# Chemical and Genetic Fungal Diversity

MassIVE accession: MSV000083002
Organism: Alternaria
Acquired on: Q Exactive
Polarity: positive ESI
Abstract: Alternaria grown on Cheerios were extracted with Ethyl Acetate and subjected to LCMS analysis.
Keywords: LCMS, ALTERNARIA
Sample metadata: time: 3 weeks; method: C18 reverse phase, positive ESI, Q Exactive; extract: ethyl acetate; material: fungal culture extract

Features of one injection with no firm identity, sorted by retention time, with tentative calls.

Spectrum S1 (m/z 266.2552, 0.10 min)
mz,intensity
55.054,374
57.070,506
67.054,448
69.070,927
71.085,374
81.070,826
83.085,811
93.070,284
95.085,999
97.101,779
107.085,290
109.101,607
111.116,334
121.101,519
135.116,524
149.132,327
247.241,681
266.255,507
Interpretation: By mass alone: 71.085 C5H11+, 57.070 C4H9+, 55.054 C4H7+.

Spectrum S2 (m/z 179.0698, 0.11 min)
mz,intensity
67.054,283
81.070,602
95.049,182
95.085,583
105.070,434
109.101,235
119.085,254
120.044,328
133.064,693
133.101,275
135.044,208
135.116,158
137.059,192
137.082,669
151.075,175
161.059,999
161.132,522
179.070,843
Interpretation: Ion C10H11O3+, likely [M+H]+ of C10H10O3; structure open. Estimated probability 0.84.
Peak formulas, by exact mass: m/z 179.070 C10H11O3+ (precursor); m/z 161.059 C10H9O2+ loss of H2O; m/z 151.075 C9H11O2+ loss of CO; m/z 137.059 C8H9O2+ loss of C2H2O; m/z 135.044 C8H7O2+ loss of C2H4O; m/z 133.064 C9H9O+ loss of CH2O2; m/z 105.070 C8H9+ loss of C2H2O3; m/z 95.085 C7H11+ loss of C3O3; m/z 95.049 C6H7O+ loss of C4H4O2; m/z 81.070 C6H9+ loss of C4H2O3; m/z 67.054 C5H7+ loss of C5H4O3

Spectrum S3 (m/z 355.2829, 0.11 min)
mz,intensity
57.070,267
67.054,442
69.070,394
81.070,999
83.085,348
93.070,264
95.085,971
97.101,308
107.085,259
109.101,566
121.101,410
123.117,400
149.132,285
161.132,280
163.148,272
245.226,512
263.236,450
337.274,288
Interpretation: Ion C21H39O4+, likely [M+H]+ of C21H38O4; structure open. Estimated probability 0.97.
Peak formulas, by exact mass: m/z 337.274 C21H37O3+ loss of H2O; m/z 263.236 C18H31O+ loss of C3H8O3; m/z 245.226 C18H29+ loss of C3H10O4; m/z 163.148 C12H19+ loss of C9H20O4; m/z 161.132 C12H17+ loss of C9H22O4; m/z 149.132 C11H17+; m/z 123.117 C9H15+; m/z 121.101 C9H13+; m/z 109.101 C8H13+; m/z 107.085 C8H11+; m/z 97.101 C7H13+; m/z 95.085 C7H11+; m/z 93.070 C7H9+; m/z 83.085 C6H11+; m/z 81.070 C6H9+; m/z 69.070 C5H9+; m/z 67.054 C5H7+; m/z 57.070 C4H9+

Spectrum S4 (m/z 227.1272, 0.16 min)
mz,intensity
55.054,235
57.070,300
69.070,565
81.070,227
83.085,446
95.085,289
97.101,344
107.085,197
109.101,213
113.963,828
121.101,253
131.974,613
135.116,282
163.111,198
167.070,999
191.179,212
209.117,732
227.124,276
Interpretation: Ion C12H19O4+, likely [M+H]+ of C12H18O4; structure open. Estimated probability 0.77.
Peak formulas, by exact mass: m/z 209.117 C12H17O3+ loss of H2O; m/z 167.070 C9H11O3+ loss of C3H8O; m/z 163.111 C11H15O+ loss of CH2O2 + H2O; m/z 135.116 C10H15+ loss of C2H4O4; m/z 121.101 C9H13+ loss of C3H6O4; m/z 109.101 C8H13+ loss of C4H6O4; m/z 107.085 C8H11+ loss of C4H8O4; m/z 97.101 C7H13+ loss of C5H6O4; m/z 95.085 C7H11+ loss of C5H8O4; m/z 83.085 C6H11+ loss of C6H8O4; m/z 81.070 C6H9+ loss of C6H10O4; m/z 69.070 C5H9+ loss of C7H10O4; m/z 57.070 C4H9+ loss of C8H10O4; m/z 55.054 C4H7+ loss of C8H12O4

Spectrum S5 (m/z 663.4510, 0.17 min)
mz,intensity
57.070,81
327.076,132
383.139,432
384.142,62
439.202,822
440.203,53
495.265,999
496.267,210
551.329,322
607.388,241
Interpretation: [M+H]+ of C42H63O4P; probably Tris(2,4-di-tert-butylphenyl)phosphate, CC(C)(C)c1ccc(OP(=O)(Oc2ccc(C(C)(C)C)cc2C(C)(C)C)Oc2ccc(C(C)(C)C)cc2C(C)(C)C)c(C(C)(C)C)c1 or a near isomer. Likely class: Organic phosphoric acids and derivatives. Estimated probability 0.74.
Peak formulas, by exact mass: m/z 607.388 C38H56O4P+ loss of C4H8; m/z 551.329 C34H48O4P+ loss of C8H16; m/z 495.265 C30H40O4P+ loss of C12H24; m/z 439.202 C26H32O4P+; m/z 383.139 C22H24O4P+; m/z 327.076 C18H16O4P+; m/z 57.070 C4H9+
Structure candidates for C42H63O4P [M+H]+, most likely first: Tris(2,4-di-tert-butylphenyl)phosphate, CC(C)(C)c1ccc(OP(=O)(Oc2ccc(C(C)(C)C)cc2C(C)(C)C)Oc2ccc(C(C)(C)C)cc2C(C)(C)C)c(C(C)(C)C)c1, p=0.41; something else, p=0.59

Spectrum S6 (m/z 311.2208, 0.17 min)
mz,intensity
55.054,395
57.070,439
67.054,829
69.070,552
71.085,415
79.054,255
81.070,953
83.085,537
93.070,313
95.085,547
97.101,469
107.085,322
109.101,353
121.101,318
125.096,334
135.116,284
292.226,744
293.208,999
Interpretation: Ion formula C18H31O4+; adduct and structure open. Estimated probability 1.00.
Peak formulas, by exact mass: m/z 135.116 C10H15+ loss of C8H16O4; m/z 125.096 C8H13O+ loss of C10H18O3; m/z 121.101 C9H13+ loss of C9H18O4; m/z 109.101 C8H13+; m/z 107.085 C8H11+; m/z 97.101 C7H13+; m/z 95.085 C7H11+; m/z 93.070 C7H9+; m/z 83.085 C6H11+; m/z 81.070 C6H9+; m/z 79.054 C6H7+; m/z 71.085 C5H11+; m/z 69.070 C5H9+; m/z 67.054 C5H7+; m/z 57.070 C4H9+; m/z 55.054 C4H7+

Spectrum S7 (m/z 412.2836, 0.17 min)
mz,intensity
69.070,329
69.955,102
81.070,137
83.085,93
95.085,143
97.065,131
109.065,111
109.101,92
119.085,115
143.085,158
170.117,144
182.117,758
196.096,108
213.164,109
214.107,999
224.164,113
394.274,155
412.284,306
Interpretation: Ion formula C26H38NO3+; adduct and structure open. Likely class: Prenol lipids. Estimated probability 0.99.
Peak formulas, by exact mass: m/z 412.284 C26H38NO3+ (precursor); m/z 394.274 C26H36NO2+ loss of H2O; m/z 224.164 C13H22NO2+ loss of C13H16O; m/z 213.164 C16H21+ loss of C10H17NO3; m/z 196.096 C10H14NO3+; m/z 182.117 C10H16NO2+; m/z 170.117 C9H16NO2+; m/z 143.085 C11H11+; m/z 119.085 C9H11+; m/z 109.101 C8H13+; m/z 109.065 C7H9O+; m/z 97.065 C6H9O+; m/z 95.085 C7H11+; m/z 83.085 C6H11+; m/z 81.070 C6H9+; m/z 69.070 C5H9+

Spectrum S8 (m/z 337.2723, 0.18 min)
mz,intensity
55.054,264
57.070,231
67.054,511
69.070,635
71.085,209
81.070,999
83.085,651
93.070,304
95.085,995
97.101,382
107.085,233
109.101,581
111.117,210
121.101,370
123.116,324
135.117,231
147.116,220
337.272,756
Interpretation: A weak lead: MG 18:2, C21H38O4, [M+H-H2O]+. Estimated probability 0.69.
Peak formulas, by exact mass: m/z 337.272 C21H37O3+ (precursor); m/z 147.116 C11H15+ loss of C10H22O3; m/z 135.117 C10H15+; m/z 123.116 C9H15+; m/z 121.101 C9H13+; m/z 111.117 C8H15+; m/z 109.101 C8H13+; m/z 107.085 C8H11+; m/z 97.101 C7H13+; m/z 95.085 C7H11+; m/z 93.070 C7H9+; m/z 83.085 C6H11+; m/z 81.070 C6H9+; m/z 71.085 C5H11+; m/z 69.070 C5H9+; m/z 67.054 C5H7+; m/z 57.070 C4H9+; m/z 55.054 C4H7+

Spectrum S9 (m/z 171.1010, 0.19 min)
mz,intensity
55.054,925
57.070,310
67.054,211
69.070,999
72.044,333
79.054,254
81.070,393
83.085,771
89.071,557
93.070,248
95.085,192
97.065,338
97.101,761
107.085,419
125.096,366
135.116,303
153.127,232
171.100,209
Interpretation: Ion C9H15O3+, likely [M+H]+ of C9H14O3; structure open. Estimated probability 0.75.
Peak formulas, by exact mass: m/z 171.100 C9H15O3+ (precursor); m/z 125.096 C8H13O+ loss of CH2O2; m/z 107.085 C8H11+ loss of CH2O2 + H2O; m/z 97.101 C7H13+ loss of C2H2O3; m/z 97.065 C6H9O+ loss of C3H6O2; m/z 95.085 C7H11+ loss of C2H4O3; m/z 93.070 C7H9+ loss of C2H6O3; m/z 83.085 C6H11+ loss of C3H4O3; m/z 81.070 C6H9+ loss of C3H6O3; m/z 79.054 C6H7+ loss of C3H8O3; m/z 69.070 C5H9+ loss of C4H6O3; m/z 67.054 C5H7+ loss of C4H8O3; m/z 57.070 C4H9+ loss of C5H6O3; m/z 55.054 C4H7+ loss of C5H8O3

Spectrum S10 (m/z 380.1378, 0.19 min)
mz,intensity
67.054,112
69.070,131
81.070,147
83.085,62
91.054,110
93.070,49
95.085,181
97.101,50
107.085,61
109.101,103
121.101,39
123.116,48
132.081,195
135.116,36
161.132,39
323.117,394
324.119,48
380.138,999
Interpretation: [M+H]+ of C24H17N3O2, probably Benzomalvin B, CN1C(=O)c2ccccc2-n2c(nc3ccccc3c2=O)C1=Cc1ccccc1. Likely class: Pyrimidodiazepines. Estimated probability 0.81.
Peak formulas, by exact mass: m/z 380.138 C24H18N3O2+ (precursor); m/z 323.117 C22H15N2O+ loss of C2H3NO; m/z 132.081 C9H10N+; m/z 93.070 C7H9+; m/z 91.054 C7H7+ benzyl/tropylium; m/z 81.070 C6H9+; m/z 67.054 C5H7+
Structure candidates for C24H17N3O2 [M+H]+, most likely first: Benzomalvin B, CN1C(=O)c2ccccc2-n2c(nc3ccccc3c2=O)C1=Cc1ccccc1, p=0.81; something else, p=0.19

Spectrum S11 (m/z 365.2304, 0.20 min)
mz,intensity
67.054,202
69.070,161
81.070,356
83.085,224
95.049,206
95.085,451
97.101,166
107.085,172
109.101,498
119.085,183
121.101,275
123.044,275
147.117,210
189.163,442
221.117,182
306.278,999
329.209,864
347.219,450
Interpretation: Ion C21H33O5+, likely [M+H]+ of C21H32O5; structure open. Likely class: Prenol lipids. Estimated probability 0.80.
Peak formulas, by exact mass: m/z 329.209 C21H29O3+ loss of 2 H2O; m/z 221.117 C13H17O3+ loss of C8H16O2; m/z 189.163 C14H21+ loss of C7H12O5; m/z 147.117 C11H15+; m/z 123.044 C7H7O2+; m/z 121.101 C9H13+; m/z 119.085 C9H11+; m/z 109.101 C8H13+; m/z 107.085 C8H11+; m/z 97.101 C7H13+; m/z 95.085 C7H11+; m/z 95.049 C6H7O+; m/z 83.085 C6H11+; m/z 81.070 C6H9+; m/z 69.070 C5H9+; m/z 67.054 C5H7+

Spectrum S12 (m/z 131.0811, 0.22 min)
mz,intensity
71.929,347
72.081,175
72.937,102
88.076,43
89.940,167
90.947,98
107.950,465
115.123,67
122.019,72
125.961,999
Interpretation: Best ion formula, uncertain: C5H11N2O2+. A better scan would help confirm this. Much of the strong signal is not assigned to this ion.

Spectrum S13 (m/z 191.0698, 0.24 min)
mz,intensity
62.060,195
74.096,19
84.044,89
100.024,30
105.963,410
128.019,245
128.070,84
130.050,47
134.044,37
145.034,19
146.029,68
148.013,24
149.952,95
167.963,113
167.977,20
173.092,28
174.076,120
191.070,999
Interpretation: Best ion formula, uncertain: C11H11O3+. A better scan would help confirm this. Much of the strong signal is not assigned to this ion.

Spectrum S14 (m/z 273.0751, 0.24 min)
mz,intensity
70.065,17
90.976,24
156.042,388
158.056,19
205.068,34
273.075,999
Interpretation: Best ion formula, uncertain: C15H13O5+. This spectrum alone may not be enough to confirm it. Estimated probability 0.69.
Peak formulas, by exact mass: m/z 273.075 C15H13O5+ (precursor); m/z 156.042 C7H8O4+•
Structure candidates for C15H12O5 [M+H]+, most likely first: Garbanzol, O=C1c2ccc(O)cc2OC(c2ccc(O)cc2)C1O, p=0.30; 2,7,4'-trihydroxyisoflavanone, O=C1c2ccc(O)cc2OC(O)C1c1ccc(O)cc1, p=0.03; something else, p=0.67

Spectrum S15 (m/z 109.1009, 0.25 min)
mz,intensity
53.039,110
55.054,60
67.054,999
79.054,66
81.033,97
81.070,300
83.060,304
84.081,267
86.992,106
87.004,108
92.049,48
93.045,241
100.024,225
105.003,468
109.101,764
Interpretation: Precursor loses C2H4 to 81.070, C3H6 to 67.054, C4H8 to 53.039. By mass alone: 81.070 C6H9+, 79.054 C6H7+, 67.054 C5H7+, 55.054 C4H7+, 53.039 C4H5+.
